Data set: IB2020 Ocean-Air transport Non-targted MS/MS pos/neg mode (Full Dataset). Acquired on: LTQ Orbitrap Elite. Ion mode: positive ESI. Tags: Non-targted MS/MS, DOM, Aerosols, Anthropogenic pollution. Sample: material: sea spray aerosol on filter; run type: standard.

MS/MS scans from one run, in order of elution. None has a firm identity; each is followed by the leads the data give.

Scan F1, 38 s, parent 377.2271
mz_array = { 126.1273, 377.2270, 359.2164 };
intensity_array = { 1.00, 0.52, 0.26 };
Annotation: Mass differences fit H2O to 359.2164. Likely formula C17H32N2O7 ([M+H]+, ion C17H33N2O7+). Estimated probability 0.75.
Structure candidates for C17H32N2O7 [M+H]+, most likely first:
  CCCC1CC(C(=O)NC(C(C)O)C2OC(O)C(O)C(O)C2O)N(C)C1: 0.15
  other: 0.85

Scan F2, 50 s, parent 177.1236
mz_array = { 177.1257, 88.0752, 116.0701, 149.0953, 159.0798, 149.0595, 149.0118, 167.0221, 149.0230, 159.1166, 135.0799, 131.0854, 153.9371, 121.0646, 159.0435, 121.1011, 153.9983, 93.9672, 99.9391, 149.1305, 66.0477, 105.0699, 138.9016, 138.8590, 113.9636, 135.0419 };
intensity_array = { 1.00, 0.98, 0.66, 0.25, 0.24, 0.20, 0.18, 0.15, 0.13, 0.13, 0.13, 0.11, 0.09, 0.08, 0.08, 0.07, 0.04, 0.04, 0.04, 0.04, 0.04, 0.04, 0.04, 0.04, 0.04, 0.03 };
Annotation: Fragments with one fitting formula: 116.0701 C5H10NO2+, 88.0752 C4H10NO+. No confident formula. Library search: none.

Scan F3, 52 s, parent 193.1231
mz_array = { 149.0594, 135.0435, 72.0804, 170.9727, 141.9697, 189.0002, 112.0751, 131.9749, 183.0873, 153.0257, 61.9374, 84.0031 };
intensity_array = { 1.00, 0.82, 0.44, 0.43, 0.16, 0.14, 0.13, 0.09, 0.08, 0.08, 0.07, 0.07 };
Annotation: Fragments with one fitting formula: 72.0804 C4H10N+. No confident formula. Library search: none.

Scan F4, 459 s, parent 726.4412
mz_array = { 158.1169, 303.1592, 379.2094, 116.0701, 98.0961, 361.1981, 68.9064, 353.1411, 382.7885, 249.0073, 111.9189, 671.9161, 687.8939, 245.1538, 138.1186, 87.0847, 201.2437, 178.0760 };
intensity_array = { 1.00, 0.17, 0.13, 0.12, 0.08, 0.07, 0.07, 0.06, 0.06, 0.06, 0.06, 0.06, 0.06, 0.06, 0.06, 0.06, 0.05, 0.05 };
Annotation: Likely formula C38H63NO12 ([M+H]+, ion C38H64NO12+). Estimated probability 0.85.

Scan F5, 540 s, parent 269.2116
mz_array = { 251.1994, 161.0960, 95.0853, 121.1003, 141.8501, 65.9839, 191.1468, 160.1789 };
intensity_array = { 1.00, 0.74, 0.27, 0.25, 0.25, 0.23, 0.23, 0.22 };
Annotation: Fragments with one fitting formula: 121.1003 C9H13+, 95.0853 C7H11+. No confident formula. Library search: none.
